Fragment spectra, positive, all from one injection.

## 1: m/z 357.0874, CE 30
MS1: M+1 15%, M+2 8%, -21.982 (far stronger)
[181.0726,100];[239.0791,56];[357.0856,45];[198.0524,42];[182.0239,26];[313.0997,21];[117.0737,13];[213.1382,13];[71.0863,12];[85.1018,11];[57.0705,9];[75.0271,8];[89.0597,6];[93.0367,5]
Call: Neutral losses: CO2 to 313.0997. [M+Na]+ of C16H18N2O4S; a weak lead is Penicillin G, CC1(C)SC2C(NC(=O)Cc3ccccc3)C(=O)N2C1C(=O)O or something close to it. Likely class: Carboxylic acids and derivatives. (p = 0.66). Eluted at 7.8 min.
Chance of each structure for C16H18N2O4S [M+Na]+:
- Penicillin G, CC1(C)SC2C(NC(=O)Cc3ccccc3)C(=O)N2C1C(=O)O (0.66)
- benzylpenillic acid, CC1(C)SC2C(C(=O)O)N=C(Cc3ccccc3)N2C1C(=O)O (0.08)
- CC1(C)SC(C2N=C(Cc3ccccc3)OC2=O)NC1C(=O)O (0.05)
- Cc1ccc(C(=O)NC2C(=O)N3C2SC(C)(C)C3C(=O)O)cc1 (0.05)
- COC1(N=Cc2ccccc2)C(=O)N2C(C(=O)O)C(C)(C)SC21 (0.05)
- other (0.11)

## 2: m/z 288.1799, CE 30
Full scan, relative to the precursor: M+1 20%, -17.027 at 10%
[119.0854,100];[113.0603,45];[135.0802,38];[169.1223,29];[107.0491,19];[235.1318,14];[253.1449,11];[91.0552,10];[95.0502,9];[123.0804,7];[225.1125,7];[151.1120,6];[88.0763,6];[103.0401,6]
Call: Neutral losses: H2O + NH3 to 253.1449. Peaks explained: 119.0854 C9H11+, 113.0603 C6H9O2+. Ion C14H26NO5+, likely [M+NH4]+ of C14H22O5; structure open. (p = 0.75). Eluted at 7.8 min.

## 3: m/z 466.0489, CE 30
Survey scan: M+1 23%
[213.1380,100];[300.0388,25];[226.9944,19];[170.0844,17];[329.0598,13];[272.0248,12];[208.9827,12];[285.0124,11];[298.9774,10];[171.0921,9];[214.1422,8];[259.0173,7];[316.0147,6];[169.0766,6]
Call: Fragments with one fitting formula: 171.0921 C11H11N2+. No formula scored well. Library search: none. Eluted at 7.8 min.

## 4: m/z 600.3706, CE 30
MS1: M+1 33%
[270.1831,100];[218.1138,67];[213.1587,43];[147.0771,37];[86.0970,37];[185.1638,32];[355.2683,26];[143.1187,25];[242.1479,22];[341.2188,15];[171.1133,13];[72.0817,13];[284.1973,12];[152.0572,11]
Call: Best ion formula, uncertain: C27H50N7O8+. This spectrum alone may not be enough to confirm it. (p = 0.71). Eluted at 7.8 min.

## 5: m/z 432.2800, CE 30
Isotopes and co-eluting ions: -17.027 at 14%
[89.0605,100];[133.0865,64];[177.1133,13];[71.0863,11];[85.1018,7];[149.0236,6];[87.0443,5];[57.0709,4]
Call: [M+NH4]+ of C18H38O10, probably Nonaethylene glycol, OCCOCCOCCOCCOCCOCCOCCOCCOCCO. (p = 0.86). Eluted at 7.8 min.
Chance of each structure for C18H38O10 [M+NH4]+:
- Nonaethylene glycol, OCCOCCOCCOCCOCCOCCOCCOCCOCCO (0.86)
- other (0.14)

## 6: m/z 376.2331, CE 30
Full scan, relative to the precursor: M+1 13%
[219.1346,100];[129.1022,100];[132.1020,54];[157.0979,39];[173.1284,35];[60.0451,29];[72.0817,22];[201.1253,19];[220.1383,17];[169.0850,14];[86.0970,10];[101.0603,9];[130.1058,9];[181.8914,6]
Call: Fragments with one fitting formula: 157.0979 C7H13N2O2+, 132.1020 C6H14NO2+, 60.0451 C2H6NO+. No formula scored well. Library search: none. Eluted at 7.9 min.

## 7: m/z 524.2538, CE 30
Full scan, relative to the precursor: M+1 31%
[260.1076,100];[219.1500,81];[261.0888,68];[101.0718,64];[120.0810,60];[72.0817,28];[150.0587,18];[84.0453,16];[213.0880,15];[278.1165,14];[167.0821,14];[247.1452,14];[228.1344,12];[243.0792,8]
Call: Ion C24H38N5O6S+, likely [M+H]+ of C24H37N5O6S; structure open. (p = 0.89). Eluted at 7.9 min.
Chance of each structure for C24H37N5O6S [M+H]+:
- CSCCC(NC(=O)C(CCC(N)=O)NC(=O)C(NC(=O)C(N)Cc1ccccc1)C(C)C)C(=O)O (in silico) (0.22)
- other (0.78)

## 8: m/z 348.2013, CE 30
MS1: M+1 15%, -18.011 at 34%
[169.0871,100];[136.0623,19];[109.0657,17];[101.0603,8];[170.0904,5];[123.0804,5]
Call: Fragments with one fitting formula: 169.0871 C9H13O3+, 109.0657 C7H9O+. Tentative formulas, best first: C16H30NO7+ (65% of fragment height). The first would be C16H26O7 as [M+NH4]+. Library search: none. Eluted at 7.9 min.

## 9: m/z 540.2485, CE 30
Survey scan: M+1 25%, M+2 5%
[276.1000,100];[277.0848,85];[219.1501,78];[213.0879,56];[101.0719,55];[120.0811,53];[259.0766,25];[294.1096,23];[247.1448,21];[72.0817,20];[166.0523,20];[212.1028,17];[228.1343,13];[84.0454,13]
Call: Ion C24H38N5O7S+, likely [M+H]+ of C24H37N5O7S; structure open. (p = 0.81). Eluted at 7.9 min.
Chance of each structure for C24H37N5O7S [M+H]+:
- CC(C)C(NC(=O)C(N)Cc1ccccc1)C(=O)NC(CCC(N)=O)C(=O)NC(CCS(C)=O)C(=O)O (in silico) (0.19)
- other (0.81)

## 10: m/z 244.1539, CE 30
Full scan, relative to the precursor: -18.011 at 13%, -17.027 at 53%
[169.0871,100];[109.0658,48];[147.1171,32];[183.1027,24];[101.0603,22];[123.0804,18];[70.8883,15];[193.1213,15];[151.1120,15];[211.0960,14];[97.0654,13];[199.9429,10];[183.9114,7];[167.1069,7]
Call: Peaks explained: 183.1027 C10H15O3+, 169.0871 C9H13O3+, 147.1171 C11H15+, 109.0658 C7H9O+. Ion C12H22NO4+, likely [M+NH4]+ of C12H18O4; structure open. (p = 0.83). Eluted at 7.9 min.

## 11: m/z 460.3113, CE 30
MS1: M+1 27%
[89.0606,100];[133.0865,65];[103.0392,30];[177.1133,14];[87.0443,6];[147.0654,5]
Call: Best ion formula, uncertain: C20H46NO10+. (p = 0.52). Eluted at 7.9 min.
Chance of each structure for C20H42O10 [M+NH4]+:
- OCCOCCOCCOCCOCCCCOCCOCCOCCOCCO (0.24)
- other (0.76)

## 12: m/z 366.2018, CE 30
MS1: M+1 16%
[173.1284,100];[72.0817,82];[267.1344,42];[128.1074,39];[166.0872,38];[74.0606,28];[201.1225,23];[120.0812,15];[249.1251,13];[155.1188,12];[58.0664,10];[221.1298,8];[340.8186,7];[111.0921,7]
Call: Fragments: 173.1284 C8H17N2O2+, 72.0817 C4H10N+. [M+H]+ of C18H27N3O5; a weak lead is Val-Thr-Phe, CC(C)C(N)C(=O)NC(C(=O)NC(Cc1ccccc1)C(=O)O)C(C)O or something close to it. (p = 0.57). Eluted at 7.9 min.
Chance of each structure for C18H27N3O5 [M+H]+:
- Val-Thr-Phe, CC(C)C(N)C(=O)NC(C(=O)NC(Cc1ccccc1)C(=O)O)C(C)O (0.57)
- Thr-Val-Phe, CC(C)C(NC(=O)C(N)C(C)O)C(=O)NC(Cc1ccccc1)C(=O)O (0.07)
- other (0.36)

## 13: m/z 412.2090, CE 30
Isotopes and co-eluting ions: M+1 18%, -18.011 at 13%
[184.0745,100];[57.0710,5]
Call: Assigned ions: 184.0745 C5H15NO4P+, 57.0710 C4H9+. Tentatively the lipid LPC 9:1;O (C17H34NO8P, [M+H]+). (p = 0.92). Eluted at 7.9 min.

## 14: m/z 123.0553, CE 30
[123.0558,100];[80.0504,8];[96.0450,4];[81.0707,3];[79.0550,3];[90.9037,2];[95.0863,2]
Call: Neutral losses: HCN to 96.0450, HNCO to 80.0504. Fragment formulas: 96.0450 C5H6NO+, 80.0504 C5H6N+. [M+H]+ of C6H6N2O, probably Nicotinamide, NC(=O)c1cccnc1. Likely class: Pyridines and derivatives. (p = 0.88). Eluted at 7.9 min.
Chance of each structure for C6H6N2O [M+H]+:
- Nicotinamide, NC(=O)c1cccnc1 (0.88)
- Isonicotinamide, NC(=O)c1ccncc1 (0.06)
- other (0.06)

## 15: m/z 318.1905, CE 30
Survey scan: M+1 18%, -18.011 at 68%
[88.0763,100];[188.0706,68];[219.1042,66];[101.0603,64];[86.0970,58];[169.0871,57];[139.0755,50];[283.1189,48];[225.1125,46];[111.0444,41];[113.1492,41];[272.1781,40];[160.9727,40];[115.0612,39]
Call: Best ion formula, uncertain: C15H28NO6+. A better scan would help confirm this. (p = 0.78). Eluted at 7.9 min.

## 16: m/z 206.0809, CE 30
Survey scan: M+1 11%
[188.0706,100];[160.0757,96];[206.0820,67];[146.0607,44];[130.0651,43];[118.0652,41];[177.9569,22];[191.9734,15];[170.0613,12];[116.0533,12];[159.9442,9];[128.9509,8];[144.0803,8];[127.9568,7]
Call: Neutral losses: H2O to 188.0706, 2 H2O to 170.0613, CH2O2 to 160.0757, C2H4O2 to 146.0607. [M+H]+ of C11H11NO3, probably Indolelactic acid, O=C(O)C(O)Cc1c[nH]c2ccccc12. Likely class: Indoles and derivatives. (p = 0.88). Eluted at 7.9 min.
Chance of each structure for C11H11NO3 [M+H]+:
- Indolelactic acid, O=C(O)C(O)Cc1c[nH]c2ccccc12 (0.88)
- other (0.12)

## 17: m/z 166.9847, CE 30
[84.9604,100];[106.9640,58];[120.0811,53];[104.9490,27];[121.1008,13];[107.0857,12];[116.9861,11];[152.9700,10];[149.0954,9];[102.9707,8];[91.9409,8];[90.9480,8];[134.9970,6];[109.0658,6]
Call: Reads as inorganic or metal-containing ion. (p = 0.80). Eluted at 7.9 min.

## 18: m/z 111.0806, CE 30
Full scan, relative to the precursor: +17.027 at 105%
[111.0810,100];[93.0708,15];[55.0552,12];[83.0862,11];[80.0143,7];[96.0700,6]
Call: Neutral losses: H2O to 93.0708, CO to 83.0862. Fragments: 93.0708 C7H9+, 83.0862 C6H11+, 55.0552 C4H7+. Best ion formula, uncertain: C7H11O+. (p = 0.89). Eluted at 7.9 min.
Chance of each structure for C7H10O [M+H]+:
- 2,4-dimethylcyclopent-3-en-1-one, CC1=CC(C)C(=O)C1 (0.26)
- 2,3-dimethylcyclopent-3-en-1-one, CC1=CCC(=O)C1C (0.06)
- 6-methylcyclohex-3-en-1-one, CC1CC=CCC1=O (0.06)
- other (0.62)

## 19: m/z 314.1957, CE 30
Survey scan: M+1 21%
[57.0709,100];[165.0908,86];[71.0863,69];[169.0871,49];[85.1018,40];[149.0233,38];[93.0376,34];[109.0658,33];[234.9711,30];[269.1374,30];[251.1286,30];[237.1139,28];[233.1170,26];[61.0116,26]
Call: Best ion formula, uncertain: C16H28NO5+. A better scan would help confirm this. (p = 0.82). Eluted at 7.9 min.
Chance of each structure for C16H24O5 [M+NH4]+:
- c1cc2cc(c1)COCCOCCOCCOCCOC2 (0.10)
- COC(CC1OC1C(O)C(C)OCc1ccccc1)OC (0.03)
- other (0.87)

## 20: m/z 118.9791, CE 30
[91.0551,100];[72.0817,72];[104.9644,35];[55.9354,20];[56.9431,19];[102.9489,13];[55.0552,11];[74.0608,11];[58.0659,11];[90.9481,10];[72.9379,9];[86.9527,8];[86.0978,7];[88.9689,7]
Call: Reads as inorganic or metal-containing ion. A better scan would help confirm this. (p = 0.78). Eluted at 7.9 min.

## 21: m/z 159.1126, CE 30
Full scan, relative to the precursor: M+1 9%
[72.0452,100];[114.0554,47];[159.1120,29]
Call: Neutral losses: C2H7N to 114.0554. Tentatively N,N-dimethylmorpholine-4-carboxamide, CN(C)C(=O)N1CCOCC1 (C7H14N2O2, [M+H]+). (p = 0.55). Eluted at 7.9 min.
Chance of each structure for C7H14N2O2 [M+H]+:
- N,N-dimethylmorpholine-4-carboxamide, CN(C)C(=O)N1CCOCC1 (0.55)
- other (0.45)

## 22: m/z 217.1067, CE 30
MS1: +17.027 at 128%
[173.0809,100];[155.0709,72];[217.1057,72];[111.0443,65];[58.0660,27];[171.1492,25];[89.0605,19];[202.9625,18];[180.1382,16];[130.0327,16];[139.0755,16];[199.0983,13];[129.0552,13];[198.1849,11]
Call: Neutral losses: H2O to 199.0983. Fragments with one fitting formula: 155.0709 C8H11O3+, 111.0443 C6H7O2+, 89.0605 C4H9O2+. No formula scored well. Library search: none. Eluted at 7.9 min.

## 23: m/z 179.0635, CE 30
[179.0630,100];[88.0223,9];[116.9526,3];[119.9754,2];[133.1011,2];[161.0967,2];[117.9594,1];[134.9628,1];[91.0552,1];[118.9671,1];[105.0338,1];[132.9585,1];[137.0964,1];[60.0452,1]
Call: Reads as inorganic or metal-containing ion. A better scan would help confirm this. (p = 0.78). Eluted at 8.0 min.

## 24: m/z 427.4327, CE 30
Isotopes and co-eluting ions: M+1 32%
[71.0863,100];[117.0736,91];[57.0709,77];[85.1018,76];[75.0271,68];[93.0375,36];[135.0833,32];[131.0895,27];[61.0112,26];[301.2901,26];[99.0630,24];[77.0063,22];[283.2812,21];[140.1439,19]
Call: Fragments with one fitting formula: 140.1439 C9H18N+, 85.1018 C6H13+, 71.0863 C5H11+. No formula scored well. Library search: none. Eluted at 8.0 min.

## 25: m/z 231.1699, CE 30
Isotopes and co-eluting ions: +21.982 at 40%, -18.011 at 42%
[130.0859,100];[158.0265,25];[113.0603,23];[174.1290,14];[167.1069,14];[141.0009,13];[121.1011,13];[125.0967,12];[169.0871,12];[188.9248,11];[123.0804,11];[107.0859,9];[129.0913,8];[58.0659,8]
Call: Fragments with one fitting formula: 125.0967 C8H13O+, 121.1011 C9H13+, 113.0603 C6H9O2+. No formula scored well. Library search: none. Eluted at 8.0 min.

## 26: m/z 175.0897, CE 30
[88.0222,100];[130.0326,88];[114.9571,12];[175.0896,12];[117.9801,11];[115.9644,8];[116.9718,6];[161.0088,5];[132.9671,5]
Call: Neutral losses: C2H7N to 130.0326. Fragment formulas: 130.0326 C5H8NOS+, 88.0222 C3H6NS+. Ion C7H15N2OS+, likely [M+H]+ of C7H14N2OS; structure open. (p = 0.89). Eluted at 8.0 min.
Chance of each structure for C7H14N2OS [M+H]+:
- N,N-dimethylmorpholine-4-carbothioamide, CN(C)C(=S)N1CCOCC1 (0.37)
- other (0.63)

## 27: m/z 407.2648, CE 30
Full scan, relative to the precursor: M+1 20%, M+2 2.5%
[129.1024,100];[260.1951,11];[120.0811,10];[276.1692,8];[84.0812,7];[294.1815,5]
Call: [M+H]+ of C21H34N4O4; a weak lead is Lys-Phe-Leu, CC(C)CC(NC(=O)C(Cc1ccccc1)NC(=O)C(N)CCCCN)C(=O)O or something close to it. (p = 0.52). Eluted at 8.0 min.
Chance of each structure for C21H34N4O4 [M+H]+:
- Lys-Phe-Leu, CC(C)CC(NC(=O)C(Cc1ccccc1)NC(=O)C(N)CCCCN)C(=O)O (0.08)
- Lys-Phe-Ile, CCC(C)C(NC(=O)C(Cc1ccccc1)NC(=O)C(N)CCCCN)C(=O)O (0.05)
- other (0.87)

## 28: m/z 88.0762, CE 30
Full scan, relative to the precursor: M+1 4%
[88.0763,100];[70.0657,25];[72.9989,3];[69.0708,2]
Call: Neutral losses: H2O to 70.0657. The ion is C4H10NO+. (p = 0.92). Eluted at 8.0 min.
Chance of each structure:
- Diethanolamine, OCCNCCO as [M+H-H2O]+ (0.28)
- 1,2-dimethylaziridin-2-ol, CN1CC1(C)O as [M+H]+ (0.05)
- 2-(1-Aziridinyl)ethanol, OCCN1CC1 as [M+H]+ (0.04)
- other (0.63)

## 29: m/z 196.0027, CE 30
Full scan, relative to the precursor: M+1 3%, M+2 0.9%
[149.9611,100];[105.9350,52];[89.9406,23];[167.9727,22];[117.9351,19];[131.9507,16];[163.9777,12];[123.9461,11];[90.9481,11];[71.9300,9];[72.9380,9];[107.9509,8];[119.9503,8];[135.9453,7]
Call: Reads as inorganic or metal-containing ion. (p = 0.80). Eluted at 8.0 min.

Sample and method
Sample origin: Homo sapiens
Mass spectrometer: Agilent 6545 QTOF
Strain: MDA-MB-231
Genotype: KDM2B knockdown (shKDM2B)
Extract: 80% methanol
Material: breast cancer cells
Sample: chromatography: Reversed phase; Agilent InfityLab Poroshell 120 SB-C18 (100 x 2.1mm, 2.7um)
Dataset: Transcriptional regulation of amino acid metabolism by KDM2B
